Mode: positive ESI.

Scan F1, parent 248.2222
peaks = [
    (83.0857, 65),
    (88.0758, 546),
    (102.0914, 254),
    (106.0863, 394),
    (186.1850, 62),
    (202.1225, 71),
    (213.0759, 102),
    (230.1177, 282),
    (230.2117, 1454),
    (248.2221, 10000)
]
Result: [M+H]+ of C13H29NO3; best candidate, uncertain: 9-[bis(2-hydroxyethyl)amino]nonan-1-ol, OCCCCCCCCCN(CCO)CCO. Estimated probability 0.52. Observed at 3.4 min.
Chance of each structure for C13H29NO3 [M+H]+: 9-[bis(2-hydroxyethyl)amino]nonan-1-ol, OCCCCCCCCCN(CCO)CCO: 0.52; not listed: 0.48

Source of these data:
Source given for the study: environmental samples
Acquired on: Q Exactive
Preparation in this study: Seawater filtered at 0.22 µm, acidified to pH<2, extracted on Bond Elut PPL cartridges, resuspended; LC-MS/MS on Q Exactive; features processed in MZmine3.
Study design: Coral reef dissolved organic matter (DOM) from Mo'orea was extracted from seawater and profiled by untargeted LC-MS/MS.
Material: seawater DOM (PPL extract)
Setting: coral reef, Mo'orea
Method: Q Exactive LC-MS/MS, PPL extract
Study: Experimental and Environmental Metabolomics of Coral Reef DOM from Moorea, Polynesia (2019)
